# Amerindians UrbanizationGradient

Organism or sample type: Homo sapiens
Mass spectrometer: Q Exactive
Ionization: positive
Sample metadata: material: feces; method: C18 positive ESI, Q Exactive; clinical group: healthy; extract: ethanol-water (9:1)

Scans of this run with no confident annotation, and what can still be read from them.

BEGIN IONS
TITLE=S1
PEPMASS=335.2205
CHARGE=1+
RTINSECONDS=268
67.055 47 C5H7+
81.070 77 C6H9+
83.086 42 C6H11+
93.070 75 C7H9+
95.086 78 C7H11+
107.086 94 C8H11+
109.101 47 C8H13+
121.101 55
133.101 66
135.117 69
145.101 41 C11H13+ (C7H19NaO4 lost)
149.133 117 C11H17+ (C7H15NaO4 lost)
159.117 41 C12H15+ (C6H17NaO4 lost)
161.133 41 C12H17+ (C6H15NaO4 lost)
299.200 73
317.211 72 C18H30NaO3+ (H2O lost)
317.247 114
335.219 999 C18H32NaO4+ (precursor)
END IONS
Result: Likely formula C18H32O4 ([M+Na]+, ion C18H32NaO4+). Confidence 0.85.

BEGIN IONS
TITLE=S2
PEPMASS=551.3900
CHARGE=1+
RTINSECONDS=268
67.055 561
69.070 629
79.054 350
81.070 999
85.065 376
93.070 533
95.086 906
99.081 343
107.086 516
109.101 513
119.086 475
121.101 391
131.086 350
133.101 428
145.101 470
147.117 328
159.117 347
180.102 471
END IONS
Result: By mass alone: 159.117 C12H15+, 147.117 C11H15+, 145.101 C11H13+, 131.086 C10H11+, 119.086 C9H11+, 109.101 C8H13+, 107.086 C8H11+, 95.086 C7H11+, 93.070 C7H9+, 81.070 C6H9+, 79.054 C6H7+, 69.070 C5H9+, 67.055 C5H7+. Tentative formulas, best first: C39H51O2+ 0.15; C32H55O7+ 0.12; C36H55O2S+ 0.09. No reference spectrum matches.

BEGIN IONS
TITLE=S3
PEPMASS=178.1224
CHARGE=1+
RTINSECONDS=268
57.034 22 C3H5O+ (C8H11N lost)
58.066 215 C3H8N+ (C8H8O lost)
59.074 18
81.070 13
91.054 140 C7H7+ (C4H9NO lost)
93.070 23 C7H9+ (C4H7NO lost)
95.086 29 C7H11+ (C4H5NO lost)
105.070 19
107.086 29 C8H11+ (C3H5NO lost)
119.049 526 C8H7O+ (C3H9N lost)
119.086 27 C9H11+ (C2H5NO lost)
120.052 13
121.101 43
133.101 25
135.117 17
149.024 77
150.027 17
178.123 999 C11H16NO+ (precursor)
END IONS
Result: Likely formula C11H16NO ([M]+, ion C11H16NO+). Confidence 0.88.
Possible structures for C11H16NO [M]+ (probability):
(2-formylphenyl)methyl-trimethylazanium, C[N+](C)(C)Cc1ccccc1C=O 0.30
(3-formylphenyl)methyl-trimethylazanium, C[N+](C)(C)Cc1cccc(C=O)c1 0.25
trimethyl(phenacyl)azanium, C[N+](C)(C)CC(=O)c1ccccc1 0.09
other 0.36

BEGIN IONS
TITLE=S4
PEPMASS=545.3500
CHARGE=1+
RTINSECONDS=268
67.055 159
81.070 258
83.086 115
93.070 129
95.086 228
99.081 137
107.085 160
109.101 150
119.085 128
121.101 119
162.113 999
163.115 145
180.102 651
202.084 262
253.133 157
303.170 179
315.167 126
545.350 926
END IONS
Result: By mass alone: 119.085 C9H11+, 109.101 C8H13+, 107.085 C8H11+, 95.086 C7H11+, 93.070 C7H9+, 83.086 C6H11+, 81.070 C6H9+, 67.055 C5H7+. No confident formula. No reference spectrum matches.

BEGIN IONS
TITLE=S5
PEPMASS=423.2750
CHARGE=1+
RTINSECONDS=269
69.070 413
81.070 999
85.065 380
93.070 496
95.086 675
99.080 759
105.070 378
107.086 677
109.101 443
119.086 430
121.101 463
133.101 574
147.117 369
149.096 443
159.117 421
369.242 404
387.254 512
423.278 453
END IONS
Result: Losses from the precursor: 2 H2O to 387.254, 3 H2O to 369.242. By mass alone: 159.117 C12H15+, 147.117 C11H15+, 119.086 C9H11+, 109.101 C8H13+, 107.086 C8H11+, 105.070 C8H9+, 95.086 C7H11+, 93.070 C7H9+, 81.070 C6H9+, 69.070 C5H9+. Tentative formulas, best first: C25H35N4O2+ 0.18. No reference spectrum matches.

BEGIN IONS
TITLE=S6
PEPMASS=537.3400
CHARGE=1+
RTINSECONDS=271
67.055 223 C5H7+
69.070 271 C5H9+
81.070 477 C6H9+
93.070 263 C7H9+
95.086 437 C7H11+
99.080 251 C6H11O+
107.086 310 C8H11+
109.101 237 C8H13+
119.085 253 C9H11+
121.101 236
125.096 208 C8H13O+
131.086 250 C10H11+
133.101 285
145.101 235 C11H13+
159.117 216 C12H15+
180.102 193
374.306 208
537.344 999 C30H49O8+ (precursor)
END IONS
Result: Best ion formula, uncertain: C30H49O8+. Confidence 0.52.
Possible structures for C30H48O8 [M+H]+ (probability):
Pladienolide B, CCC(O)C(C)C1OC1CC(C)C=CC=C(C)C1OC(=O)CC(O)CCC(C)(O)C(OC(C)=O)C=CC1C 0.32
CCC(O)C(C)C1OC1CC(C)C=CC=C(C)C1OC(=O)CC(O)CCC(C)(O)C(CC(=O)O)C=CC1C 0.04
other 0.64

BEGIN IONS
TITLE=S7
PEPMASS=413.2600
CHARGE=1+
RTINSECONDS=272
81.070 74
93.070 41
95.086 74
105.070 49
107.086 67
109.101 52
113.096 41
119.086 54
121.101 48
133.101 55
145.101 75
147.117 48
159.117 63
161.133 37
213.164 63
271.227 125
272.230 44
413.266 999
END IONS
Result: By mass alone: 161.133 C12H17+, 159.117 C12H15+, 147.117 C11H15+, 145.101 C11H13+, 119.086 C9H11+, 109.101 C8H13+, 107.086 C8H11+, 105.070 C8H9+, 95.086 C7H11+, 93.070 C7H9+, 81.070 C6H9+. No confident formula. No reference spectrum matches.

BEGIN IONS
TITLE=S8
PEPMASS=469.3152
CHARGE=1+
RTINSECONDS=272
67.055 403 C5H7+
69.070 410 C5H9+
79.054 362 C6H7+
81.070 998 C6H9+
83.086 364 C6H11+
93.070 694 C7H9+
95.086 999 C7H11+
99.081 716 C6H11O+
101.060 417 C5H9O2+
105.070 383 C8H9+
107.086 492 C8H11+
109.101 401 C8H13+
111.044 369 C6H7O2+
119.086 473 C9H11+
133.101 589
135.117 673
159.117 415 C12H15+
177.128 353 C12H17O+
END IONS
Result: Best ion formula, uncertain: C26H45O7+. Another ion of the same compound would help confirm this. Confidence 0.61.

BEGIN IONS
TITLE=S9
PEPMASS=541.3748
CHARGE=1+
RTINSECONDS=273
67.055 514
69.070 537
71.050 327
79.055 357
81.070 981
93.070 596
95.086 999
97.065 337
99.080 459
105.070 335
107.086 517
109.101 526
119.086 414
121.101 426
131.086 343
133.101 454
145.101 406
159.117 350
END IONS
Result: By mass alone: 159.117 C12H15+, 145.101 C11H13+, 131.086 C10H11+, 119.086 C9H11+, 109.101 C8H13+, 107.086 C8H11+, 105.070 C8H9+, 95.086 C7H11+, 93.070 C7H9+, 81.070 C6H9+, 79.055 C6H7+, 69.070 C5H9+, 67.055 C5H7+. Tentative formulas, best first: C30H53O8+ 0.33. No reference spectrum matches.

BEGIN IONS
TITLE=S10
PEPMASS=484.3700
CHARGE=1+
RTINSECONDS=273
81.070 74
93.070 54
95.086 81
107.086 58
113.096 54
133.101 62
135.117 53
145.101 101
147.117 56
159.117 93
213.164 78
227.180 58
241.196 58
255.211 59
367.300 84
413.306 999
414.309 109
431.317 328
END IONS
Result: By mass alone: 159.117 C12H15+, 147.117 C11H15+, 145.101 C11H13+, 107.086 C8H11+, 95.086 C7H11+, 93.070 C7H9+, 81.070 C6H9+. No confident formula. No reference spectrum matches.

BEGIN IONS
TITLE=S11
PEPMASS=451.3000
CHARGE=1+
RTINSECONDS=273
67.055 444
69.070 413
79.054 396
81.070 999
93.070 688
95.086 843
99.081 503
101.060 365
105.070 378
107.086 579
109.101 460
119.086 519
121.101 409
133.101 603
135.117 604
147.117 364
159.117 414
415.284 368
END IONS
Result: By mass alone: 159.117 C12H15+, 147.117 C11H15+, 119.086 C9H11+, 109.101 C8H13+, 107.086 C8H11+, 105.070 C8H9+, 95.086 C7H11+, 93.070 C7H9+, 81.070 C6H9+, 79.054 C6H7+, 69.070 C5H9+, 67.055 C5H7+. Tentative formulas, best first: C21H43N2O8+ 0.10. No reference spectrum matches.

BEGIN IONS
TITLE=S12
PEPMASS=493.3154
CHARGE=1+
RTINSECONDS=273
67.055 125 C5H7+
69.070 123 C5H9+
79.054 119 C6H7+
81.070 349 C6H9+
85.065 122 C5H9O+
93.070 202 C7H9+
95.086 231 C7H11+
99.080 146 C6H11O+
105.070 124 C8H9+
107.086 137 C8H11+
109.065 137 C7H9O+
119.086 132 C9H11+
131.086 127 C10H11+
137.060 154 C8H9O2+
145.101 131 C11H13+
171.117 158 C13H15+
217.122 176 C14H17O2+
493.315 999 C28H45O7+ (precursor)
END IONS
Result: Best ion formula, uncertain: C28H45O7+. A better scan would help confirm this. Confidence 0.76.

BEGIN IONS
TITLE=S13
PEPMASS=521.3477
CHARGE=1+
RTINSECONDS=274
67.055 268 C5H7+
69.070 646 C5H9+
81.070 458 C6H9+
93.070 319 C7H9+
95.086 374 C7H11+
131.086 301 C10H11+
139.112 376 C9H15O+
145.101 281 C11H13+
147.117 326 C11H15+
157.101 259 C12H13+
171.117 707 C13H15+
189.127 360 C13H17O+
199.112 312 C14H15O+
207.138 408 C13H19O2+
217.123 999 C14H17O2+
235.133 579 C14H19O3+
329.211 315 C21H29O3+ (C9H20O4 lost)
521.349 590 C30H49O7+ (precursor)
END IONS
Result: Best ion formula, uncertain: C30H49O7+. Another ion of the same compound would help confirm this. Confidence 0.86.

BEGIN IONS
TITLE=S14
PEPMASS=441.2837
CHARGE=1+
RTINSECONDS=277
79.054 362 C6H7+
81.070 662 C6H9+
87.044 611 C4H7O2+
93.070 636 C7H9+
95.086 587 C7H11+
107.086 527 C8H11+
109.101 399 C8H13+
119.086 409 C9H11+
121.101 369
131.086 335 C10H11+
133.101 560
135.080 369 C9H11O+
135.117 447
217.123 425 C14H17O2+
351.233 431 C24H31O2+ (H10O5 lost)
369.243 781 C24H33O3+ (H8O4 lost)
387.253 999 C24H35O4+ (3 H2O lost)
405.264 394 C24H37O5+ (2 H2O lost)
END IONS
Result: Likely formula C24H40O7 ([M+H]+, ion C24H41O7+). Confidence 0.89.

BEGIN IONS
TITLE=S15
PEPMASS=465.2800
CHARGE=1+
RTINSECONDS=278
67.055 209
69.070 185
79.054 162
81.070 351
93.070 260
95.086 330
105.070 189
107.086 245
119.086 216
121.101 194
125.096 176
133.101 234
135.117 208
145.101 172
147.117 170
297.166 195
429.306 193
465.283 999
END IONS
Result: By mass alone: 147.117 C11H15+, 145.101 C11H13+, 119.086 C9H11+, 107.086 C8H11+, 105.070 C8H9+, 95.086 C7H11+, 93.070 C7H9+, 81.070 C6H9+, 79.054 C6H7+, 69.070 C5H9+, 67.055 C5H7+. Tentative formulas, best first: C21H41N2O9+ 0.15. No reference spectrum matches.
